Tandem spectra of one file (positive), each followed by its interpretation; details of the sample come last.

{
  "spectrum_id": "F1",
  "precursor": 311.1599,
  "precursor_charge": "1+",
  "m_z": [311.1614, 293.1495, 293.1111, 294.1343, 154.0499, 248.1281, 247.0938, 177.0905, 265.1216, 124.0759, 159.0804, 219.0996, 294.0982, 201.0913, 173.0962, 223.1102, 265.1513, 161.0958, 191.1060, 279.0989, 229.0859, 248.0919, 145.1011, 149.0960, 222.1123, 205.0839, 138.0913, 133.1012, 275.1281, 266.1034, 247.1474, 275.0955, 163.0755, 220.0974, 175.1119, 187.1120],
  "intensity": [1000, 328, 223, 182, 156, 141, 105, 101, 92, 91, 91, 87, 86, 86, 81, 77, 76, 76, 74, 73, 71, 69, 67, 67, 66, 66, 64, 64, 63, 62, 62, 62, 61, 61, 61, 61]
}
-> Ion formula probably C15H23N2O5+. This scan alone may not settle the call. RT = 3.3 min.
Fragment ions: m/z 124.0759 C7H10NO+ (C8H13NO4 lost) | m/z 133.1012 C10H13+ (C5H10N2O5 lost) | m/z 138.0913 C8H12NO+ (C7H11NO4 lost) | m/z 145.1011 C11H13+ (C4H10N2O5 lost) | m/z 149.0960 C10H13O+ (C5H10N2O4 lost) | m/z 154.0499 C7H8NO3+ (C8H15NO2 lost) | m/z 159.0804 C11H11O+ (C4H12N2O4 lost) | m/z 161.0958 C11H13O+ (C4H10N2O4 lost) | m/z 163.0755 C10H11O2+ (C5H12N2O3 lost) | m/z 173.0962 C12H13O+ (C3H10N2O4 lost) | m/z 175.1119 C12H15O+ (C3H8N2O4 lost) | m/z 177.0905 C11H13O2+ (C4H10N2O3 lost) | m/z 187.1120 C13H15O+ (C2H8N2O4 lost) | m/z 201.0913 C13H13O2+ (C2H10N2O3 lost) | m/z 220.0974 C12H14NO3+ (C3H9NO2 lost) | m/z 222.1123 C12H16NO3+ (C3H7NO2 lost) | m/z 229.0859 C14H13O3+ (CH10N2O2 lost) | m/z 248.0919 C13H14NO4+ (C2H9NO lost) | m/z 248.1281 C14H18NO3+ (CH5NO2 lost) | m/z 266.1034 C13H16NO5+ (C2H7N lost) | m/z 293.1495 C15H21N2O4+ (H2O lost) | m/z 294.1343 C15H20NO5+ (NH3 lost) | m/z 311.1614 C15H23N2O5+ precursor

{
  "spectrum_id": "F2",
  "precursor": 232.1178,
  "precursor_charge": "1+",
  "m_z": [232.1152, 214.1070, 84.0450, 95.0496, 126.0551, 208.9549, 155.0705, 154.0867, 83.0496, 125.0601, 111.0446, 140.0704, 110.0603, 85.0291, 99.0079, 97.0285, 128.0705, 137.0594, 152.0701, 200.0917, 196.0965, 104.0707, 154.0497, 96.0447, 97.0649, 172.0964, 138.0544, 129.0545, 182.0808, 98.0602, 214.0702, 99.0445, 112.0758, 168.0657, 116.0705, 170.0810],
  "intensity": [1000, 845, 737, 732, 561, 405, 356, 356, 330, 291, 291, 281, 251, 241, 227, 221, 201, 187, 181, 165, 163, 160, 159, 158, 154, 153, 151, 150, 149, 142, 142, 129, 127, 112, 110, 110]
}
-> Ion formula C10H18NO5+; adduct and structure open. RT = 0.9 min.
Fragment ions: m/z 83.0496 C5H7O+ (C5H11NO4 lost) | m/z 84.0450 C4H6NO+ (C6H12O4 lost) | m/z 85.0291 C4H5O2+ (C6H13NO3 lost) | m/z 95.0496 C6H7O+ (C4H11NO4 lost) | m/z 96.0447 C5H6NO+ (C5H12O4 lost) | m/z 97.0285 C5H5O2+ (C5H13NO3 lost) | m/z 97.0649 C6H9O+ (C4H9NO4 lost) | m/z 98.0602 C5H8NO+ (C5H10O4 lost) | m/z 99.0079 C4H3O3+ (C6H15NO2 lost) | m/z 99.0445 C5H7O2+ (C5H11NO3 lost) | m/z 104.0707 C4H10NO2+ (C6H8O3 lost) | m/z 110.0603 C6H8NO+ (C4H10O4 lost) | m/z 111.0446 C6H7O2+ (C4H11NO3 lost) | m/z 112.0758 C6H10NO+ (C4H8O4 lost) | m/z 116.0705 C5H10NO2+ (C5H8O3 lost) | m/z 125.0601 C7H9O2+ (C3H9NO3 lost) | m/z 126.0551 C6H8NO2+ (C4H10O3 lost) | m/z 128.0705 C6H10NO2+ (C4H8O3 lost) | m/z 129.0545 C6H9O3+ (C4H9NO2 lost) | m/z 137.0594 C8H9O2+ (C2H9NO3 lost) | m/z 138.0544 C7H8NO2+ (C3H10O3 lost) | m/z 140.0704 C7H10NO2+ (C3H8O3 lost) | m/z 152.0701 C8H10NO2+ (C2H8O3 lost) | m/z 154.0497 C7H8NO3+ (C3H10O2 lost) | m/z 154.0867 C8H12NO2+ (C2H6O3 lost) | m/z 155.0705 C8H11O3+ (C2H7NO2 lost) | m/z 168.0657 C8H10NO3+ (C2H8O2 lost) | m/z 170.0810 C8H12NO3+ (C2H6O2 lost) | m/z 172.0964 C8H14NO3+ (C2H4O2 lost) | m/z 182.0808 C9H12NO3+ (CH6O2 lost) | m/z 196.0965 C10H14NO3+ (2 H2O lost) | m/z 200.0917 C9H14NO4+ (CH4O lost)

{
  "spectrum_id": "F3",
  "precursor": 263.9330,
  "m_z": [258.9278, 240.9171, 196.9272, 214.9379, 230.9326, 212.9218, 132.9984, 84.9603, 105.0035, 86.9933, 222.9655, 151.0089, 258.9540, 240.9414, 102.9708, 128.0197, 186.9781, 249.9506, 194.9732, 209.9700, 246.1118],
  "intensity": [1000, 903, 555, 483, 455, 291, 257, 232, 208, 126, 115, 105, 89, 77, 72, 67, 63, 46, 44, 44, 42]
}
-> Likely inorganic or metal-containing ion. RT = 0.6 min

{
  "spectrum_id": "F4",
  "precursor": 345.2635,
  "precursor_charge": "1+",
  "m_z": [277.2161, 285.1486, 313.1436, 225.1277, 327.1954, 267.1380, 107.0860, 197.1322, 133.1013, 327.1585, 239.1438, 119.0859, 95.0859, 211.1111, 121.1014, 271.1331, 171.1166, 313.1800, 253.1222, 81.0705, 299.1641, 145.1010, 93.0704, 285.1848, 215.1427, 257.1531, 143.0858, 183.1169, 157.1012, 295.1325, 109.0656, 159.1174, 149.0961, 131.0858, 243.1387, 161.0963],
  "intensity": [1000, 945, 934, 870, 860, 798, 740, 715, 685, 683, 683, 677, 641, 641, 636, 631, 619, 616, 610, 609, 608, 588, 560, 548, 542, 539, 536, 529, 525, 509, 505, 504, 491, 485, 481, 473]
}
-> Ion formula C19H37O5+; adduct and structure open. This ion alone may not settle the call. RT = 9.6 min

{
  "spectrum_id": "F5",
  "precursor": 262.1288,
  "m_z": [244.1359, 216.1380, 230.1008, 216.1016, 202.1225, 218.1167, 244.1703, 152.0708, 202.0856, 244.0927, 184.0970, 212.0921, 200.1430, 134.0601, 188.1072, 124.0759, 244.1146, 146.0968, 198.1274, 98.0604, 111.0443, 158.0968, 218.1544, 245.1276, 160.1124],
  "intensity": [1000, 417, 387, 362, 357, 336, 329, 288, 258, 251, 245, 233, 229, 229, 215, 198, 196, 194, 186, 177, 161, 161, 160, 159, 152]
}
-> Ion formula probably C11H20NO6+. This spectrum alone may not be enough to confirm it. RT = 0.6 min

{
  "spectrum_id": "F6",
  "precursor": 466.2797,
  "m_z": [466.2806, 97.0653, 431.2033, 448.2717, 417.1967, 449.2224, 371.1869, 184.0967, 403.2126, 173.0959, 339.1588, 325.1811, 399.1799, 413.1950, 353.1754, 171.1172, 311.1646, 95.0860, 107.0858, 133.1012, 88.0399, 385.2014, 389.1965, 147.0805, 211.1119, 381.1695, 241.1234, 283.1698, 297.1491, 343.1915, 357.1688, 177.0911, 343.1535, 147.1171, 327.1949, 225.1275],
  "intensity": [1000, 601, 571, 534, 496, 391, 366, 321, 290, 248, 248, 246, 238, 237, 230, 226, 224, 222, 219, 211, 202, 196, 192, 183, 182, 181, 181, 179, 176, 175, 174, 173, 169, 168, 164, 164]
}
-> Ion formula probably C25H40NO7+. RT = 8.7 min.
Fragment ions: m/z 95.0860 C7H11+ | m/z 97.0653 C6H9O+ | m/z 107.0858 C8H11+ | m/z 133.1012 C10H13+ | m/z 147.0805 C10H11O+ | m/z 147.1171 C11H15+ | m/z 171.1172 C13H15+ | m/z 173.0959 C12H13O+ | m/z 177.0911 C11H13O2+ | m/z 184.0967 C9H14NO3+ | m/z 211.1119 C15H15O+ | m/z 225.1275 C16H17O+ | m/z 241.1234 C16H17O2+ | m/z 353.1754 C22H25O4+ (C3H15NO3 lost) | m/z 371.1869 C22H27O5+ (C3H13NO2 lost) | m/z 385.2014 C23H29O5+ (C2H11NO2 lost) | m/z 389.1965 C22H29O6+ (C3H11NO lost) | m/z 403.2126 C23H31O6+ (C2H9NO lost) | m/z 448.2717 C25H38NO6+ (H2O lost) | m/z 466.2806 C25H40NO7+ precursor

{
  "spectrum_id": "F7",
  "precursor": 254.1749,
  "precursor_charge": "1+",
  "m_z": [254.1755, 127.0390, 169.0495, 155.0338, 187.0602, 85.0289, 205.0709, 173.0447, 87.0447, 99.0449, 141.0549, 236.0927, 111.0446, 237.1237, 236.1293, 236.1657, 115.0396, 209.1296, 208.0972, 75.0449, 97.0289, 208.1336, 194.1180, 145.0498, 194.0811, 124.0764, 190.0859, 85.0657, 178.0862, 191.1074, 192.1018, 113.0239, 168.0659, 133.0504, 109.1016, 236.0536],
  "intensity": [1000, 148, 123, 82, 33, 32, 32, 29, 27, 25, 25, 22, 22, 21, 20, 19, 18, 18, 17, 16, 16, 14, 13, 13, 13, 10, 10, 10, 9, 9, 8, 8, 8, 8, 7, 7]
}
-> Ion formula probably C14H24NO3+. RT = 1.6 min

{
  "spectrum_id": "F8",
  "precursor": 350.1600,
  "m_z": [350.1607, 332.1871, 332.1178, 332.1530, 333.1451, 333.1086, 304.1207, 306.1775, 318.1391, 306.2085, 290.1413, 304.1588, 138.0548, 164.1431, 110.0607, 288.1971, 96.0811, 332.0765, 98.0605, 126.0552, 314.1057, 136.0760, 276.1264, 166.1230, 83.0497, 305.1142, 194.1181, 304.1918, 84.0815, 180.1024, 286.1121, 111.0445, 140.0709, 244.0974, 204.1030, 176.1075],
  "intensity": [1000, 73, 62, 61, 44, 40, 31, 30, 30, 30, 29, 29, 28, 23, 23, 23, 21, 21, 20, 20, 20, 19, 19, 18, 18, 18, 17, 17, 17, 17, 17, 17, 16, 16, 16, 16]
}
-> Losses from the precursor: C6H10O4 to 204.1030. Low-mass fragments fit 166.1230 C10H16NO+, 140.0709 C7H10NO2+, 136.0760 C8H10NO+, 126.0552 C6H8NO2+, 111.0445 C6H7O2+, 110.0607 C6H8NO+, 98.0605 C5H8NO+, 96.0811 C6H10N+, 84.0815 C5H10N+, 83.0497 C5H7O+. Commonly read as 136.0760 (tyrosine immonium), 84.0815 (lysine or pipecolate immonium), though other structures fit. RT = 0.6 min

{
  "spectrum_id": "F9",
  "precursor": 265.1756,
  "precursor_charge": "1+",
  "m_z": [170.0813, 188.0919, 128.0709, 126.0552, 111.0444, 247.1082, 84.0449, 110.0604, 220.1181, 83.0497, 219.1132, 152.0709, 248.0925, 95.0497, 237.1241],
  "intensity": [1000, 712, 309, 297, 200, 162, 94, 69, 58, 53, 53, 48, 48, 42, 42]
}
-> Likely formula C11H21NO5 ([M+NH4]+, ion C11H25N2O5+). RT = 1.5 min.
Fragment ions: m/z 83.0497 C5H7O+ (C6H18N2O4 lost) | m/z 84.0449 C4H6NO+ (C7H19NO4 lost) | m/z 95.0497 C6H7O+ (C5H18N2O4 lost) | m/z 110.0604 C6H8NO+ (C5H17NO4 lost) | m/z 111.0444 C6H7O2+ (C5H18N2O3 lost) | m/z 126.0552 C6H8NO2+ (C5H17NO3 lost) | m/z 128.0709 C6H10NO2+ (C5H15NO3 lost) | m/z 152.0709 C8H10NO2+ (C3H15NO3 lost) | m/z 170.0813 C8H12NO3+ (C3H13NO2 lost) | m/z 188.0919 C8H14NO4+ (C3H11NO lost) | m/z 220.1181 C9H18NO5+ (C2H7N lost)

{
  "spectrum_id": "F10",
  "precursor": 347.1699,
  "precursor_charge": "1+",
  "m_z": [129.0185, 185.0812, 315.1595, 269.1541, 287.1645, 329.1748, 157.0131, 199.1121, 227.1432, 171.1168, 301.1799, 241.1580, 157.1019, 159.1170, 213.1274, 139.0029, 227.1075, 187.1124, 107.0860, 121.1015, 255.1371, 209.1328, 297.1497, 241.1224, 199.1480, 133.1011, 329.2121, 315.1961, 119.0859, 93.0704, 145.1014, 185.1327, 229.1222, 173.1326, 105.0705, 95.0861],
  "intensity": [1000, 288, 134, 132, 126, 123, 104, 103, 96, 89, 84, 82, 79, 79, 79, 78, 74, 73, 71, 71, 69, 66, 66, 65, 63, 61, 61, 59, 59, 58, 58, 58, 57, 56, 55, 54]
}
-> Ion formula probably C16H27O8+. RT = 9.6 min.
Fragment ions: m/z 93.0704 C7H9+ | m/z 95.0861 C7H11+ | m/z 105.0705 C8H9+ | m/z 107.0860 C8H11+ | m/z 119.0859 C9H11+ | m/z 121.1015 C9H13+ | m/z 129.0185 C5H5O4+ | m/z 133.1011 C10H13+ | m/z 145.1014 C11H13+ | m/z 157.0131 C6H5O5+ (C10H22O3 lost) | m/z 157.1019 C12H13+ (C4H14O8 lost) | m/z 159.1170 C12H15+ (C4H12O8 lost) | m/z 171.1168 C13H15+ (C3H12O8 lost) | m/z 173.1326 C13H17+ (C3H10O8 lost) | m/z 185.0812 C9H13O4+ (C7H14O4 lost) | m/z 185.1327 C14H17+ (C2H10O8 lost) | m/z 187.1124 C13H15O+ (C3H12O7 lost) | m/z 199.1121 C14H15O+ (C2H12O7 lost) | m/z 199.1480 C15H19+ (CH8O8 lost) | m/z 213.1274 C15H17O+ (CH10O7 lost) | m/z 227.1075 C15H15O2+ (CH12O6 lost) | m/z 229.1222 C15H17O2+ (CH10O6 lost)

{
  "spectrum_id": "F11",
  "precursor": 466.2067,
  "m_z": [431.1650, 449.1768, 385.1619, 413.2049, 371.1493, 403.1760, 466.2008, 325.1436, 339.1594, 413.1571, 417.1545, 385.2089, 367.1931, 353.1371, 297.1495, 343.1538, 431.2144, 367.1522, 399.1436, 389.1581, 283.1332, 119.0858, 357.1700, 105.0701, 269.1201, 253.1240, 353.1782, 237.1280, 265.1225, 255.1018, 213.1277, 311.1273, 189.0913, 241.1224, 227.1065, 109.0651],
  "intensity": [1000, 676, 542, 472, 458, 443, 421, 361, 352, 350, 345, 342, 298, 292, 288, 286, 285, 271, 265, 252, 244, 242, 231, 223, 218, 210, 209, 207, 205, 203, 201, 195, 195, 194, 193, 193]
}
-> Ion formula C23H32NO9+; adduct and structure open. RT = 6.4 min.
Fragment ions: m/z 105.0701 C8H9+ | m/z 109.0651 C7H9O+ | m/z 119.0858 C9H11+ | m/z 189.0913 C12H13O2+ | m/z 213.1277 C15H17O+ | m/z 227.1065 C15H15O2+ | m/z 237.1280 C17H17O+ | m/z 241.1224 C16H17O2+ | m/z 253.1240 C17H17O2+ | m/z 255.1018 C16H15O3+ | m/z 269.1201 C20H15N+• | m/z 283.1332 C18H19O3+ (C5H13NO6 lost) | m/z 297.1495 C19H21O3+ (C4H11NO6 lost) | m/z 325.1436 C20H21O4+ (C3H11NO5 lost) | m/z 339.1594 C21H23O4+ (C2H9NO5 lost) | m/z 343.1538 C20H23O5+ (C3H9NO4 lost) | m/z 357.1700 C21H25O5+ (C2H7NO4 lost) | m/z 371.1493 C21H23O6+ (C2H9NO3 lost) | m/z 399.1436 C22H23O7+ (CH9NO2 lost) | m/z 403.1760 C22H27O7+ (CH5NO2 lost) | m/z 413.2049 C20H31NO8+• | m/z 417.1545 C22H25O8+ (CH7NO lost)

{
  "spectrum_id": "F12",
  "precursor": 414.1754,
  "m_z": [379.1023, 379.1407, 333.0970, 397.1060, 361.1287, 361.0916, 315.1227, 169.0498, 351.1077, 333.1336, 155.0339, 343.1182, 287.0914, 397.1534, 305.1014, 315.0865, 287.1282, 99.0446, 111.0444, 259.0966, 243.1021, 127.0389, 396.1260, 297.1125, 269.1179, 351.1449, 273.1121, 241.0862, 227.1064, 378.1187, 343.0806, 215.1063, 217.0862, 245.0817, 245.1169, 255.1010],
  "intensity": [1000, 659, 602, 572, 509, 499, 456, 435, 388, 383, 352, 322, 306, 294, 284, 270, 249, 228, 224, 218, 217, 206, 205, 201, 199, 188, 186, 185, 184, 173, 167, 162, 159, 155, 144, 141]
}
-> Likely formula C19H24O9 ([M+NH4]+, ion C19H28NO9+). RT = 2.9 min.
Fragment ions: m/z 99.0446 C5H7O2+ | m/z 111.0444 C6H7O2+ | m/z 127.0389 C6H7O3+ | m/z 155.0339 C7H7O4+ | m/z 169.0498 C8H9O4+ | m/z 217.0862 C13H13O3+ (C6H15NO6 lost) | m/z 227.1064 C15H15O2+ (C4H13NO7 lost) | m/z 245.1169 C15H17O3+ (C4H11NO6 lost) | m/z 269.1179 C17H17O3+ (C2H11NO6 lost) | m/z 273.1121 C16H17O4+ (C3H11NO5 lost) | m/z 287.0914 C16H15O5+ (C3H13NO4 lost) | m/z 287.1282 C17H19O4+ (C2H9NO5 lost) | m/z 297.1125 C18H17O4+ (CH11NO5 lost) | m/z 315.0865 C17H15O6+ (C2H13NO3 lost) | m/z 315.1227 C18H19O5+ (CH9NO4 lost) | m/z 333.0970 C17H17O7+ (C2H11NO2 lost) | m/z 333.1336 C18H21O6+ (CH7NO3 lost) | m/z 343.1182 C19H19O6+ (H9NO3 lost) | m/z 351.1077 C17H19O8+ (C2H9NO lost) | m/z 351.1449 C18H23O7+ (CH5NO2 lost) | m/z 361.1287 C19H21O7+ (2 H2O + NH3 lost) | m/z 379.1407 C19H23O8+ (H2O + NH3 lost)

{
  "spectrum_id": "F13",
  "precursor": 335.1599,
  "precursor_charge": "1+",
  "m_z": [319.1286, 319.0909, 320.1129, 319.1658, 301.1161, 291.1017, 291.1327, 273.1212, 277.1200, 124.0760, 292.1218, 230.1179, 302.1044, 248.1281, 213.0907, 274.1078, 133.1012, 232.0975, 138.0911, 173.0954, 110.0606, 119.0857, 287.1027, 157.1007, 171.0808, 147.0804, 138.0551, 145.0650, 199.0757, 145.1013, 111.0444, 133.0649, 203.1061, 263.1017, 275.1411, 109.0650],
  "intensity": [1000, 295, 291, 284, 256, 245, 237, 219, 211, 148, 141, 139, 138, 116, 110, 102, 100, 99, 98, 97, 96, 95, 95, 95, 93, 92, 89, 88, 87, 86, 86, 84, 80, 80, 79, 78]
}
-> Ion formula probably C17H23N2O5+. This ion alone may not settle the call. RT = 2.0 min

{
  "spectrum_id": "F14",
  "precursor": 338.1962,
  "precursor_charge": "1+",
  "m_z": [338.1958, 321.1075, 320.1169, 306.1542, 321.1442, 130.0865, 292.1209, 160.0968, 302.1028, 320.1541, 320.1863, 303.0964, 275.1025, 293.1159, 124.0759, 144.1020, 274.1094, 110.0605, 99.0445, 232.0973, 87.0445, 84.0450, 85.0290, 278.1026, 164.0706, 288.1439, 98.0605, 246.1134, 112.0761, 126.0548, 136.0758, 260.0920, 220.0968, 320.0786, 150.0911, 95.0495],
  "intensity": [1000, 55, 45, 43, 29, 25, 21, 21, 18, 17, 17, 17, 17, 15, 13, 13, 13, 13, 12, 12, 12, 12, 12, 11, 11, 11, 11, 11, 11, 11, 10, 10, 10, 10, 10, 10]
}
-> Ion formula probably C18H28NO5+. This ion alone may not settle the call. RT = 0.7 min

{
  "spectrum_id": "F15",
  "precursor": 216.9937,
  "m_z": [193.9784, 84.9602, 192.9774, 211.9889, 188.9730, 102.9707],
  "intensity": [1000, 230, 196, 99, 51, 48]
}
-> Likely inorganic or metal-containing ion. RT = 0.5 min

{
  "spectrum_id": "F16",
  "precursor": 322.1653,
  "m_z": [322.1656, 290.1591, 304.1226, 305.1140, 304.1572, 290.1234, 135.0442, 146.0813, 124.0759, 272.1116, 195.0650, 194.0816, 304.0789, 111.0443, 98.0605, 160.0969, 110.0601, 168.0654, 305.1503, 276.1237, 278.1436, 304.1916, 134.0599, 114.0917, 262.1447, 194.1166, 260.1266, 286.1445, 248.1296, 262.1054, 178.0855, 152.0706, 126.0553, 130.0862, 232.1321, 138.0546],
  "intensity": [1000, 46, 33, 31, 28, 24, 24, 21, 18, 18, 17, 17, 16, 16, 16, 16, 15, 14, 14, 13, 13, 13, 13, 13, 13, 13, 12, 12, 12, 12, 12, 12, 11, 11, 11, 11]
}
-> Ion formula probably C17H24NO5+. This ion alone may not settle the call. RT = 0.6 min.
Fragment ions: m/z 98.0605 C5H8NO+ | m/z 110.0601 C6H8NO+ | m/z 111.0443 C6H7O2+ | m/z 114.0917 C6H12NO+ | m/z 124.0759 C7H10NO+ (C10H14O4 lost) | m/z 126.0553 C6H8NO2+ (C11H16O3 lost) | m/z 130.0862 C6H12NO2+ (C11H12O3 lost) | m/z 134.0599 C8H8NO+ (C9H16O4 lost) | m/z 135.0442 C8H7O2+ (C9H17NO3 lost) | m/z 138.0546 C7H8NO2+ (C10H16O3 lost) | m/z 146.0813 C6H12NO3+ (C11H12O2 lost) | m/z 152.0706 C8H10NO2+ (C9H14O3 lost) | m/z 160.0969 C7H14NO3+ (C10H10O2 lost) | m/z 168.0654 C8H10NO3+ (C9H14O2 lost) | m/z 194.0816 C10H12NO3+ (C7H12O2 lost) | m/z 195.0650 C10H11O4+ (C7H13NO lost) | m/z 248.1296 C14H18NO3+ (C3H6O2 lost) | m/z 262.1447 C15H20NO3+ (C2H4O2 lost) | m/z 276.1237 C15H18NO4+ (C2H6O lost) | m/z 286.1445 C17H20NO3+ (2 H2O lost) | m/z 322.1656 C17H24NO5+ precursor

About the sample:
Source given for the study: environmental samples
MS platform: Q Exactive
Preparation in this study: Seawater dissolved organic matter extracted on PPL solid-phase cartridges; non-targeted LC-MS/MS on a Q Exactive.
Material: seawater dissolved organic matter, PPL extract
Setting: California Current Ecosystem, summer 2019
Extract: PPL solid-phase extraction
Title: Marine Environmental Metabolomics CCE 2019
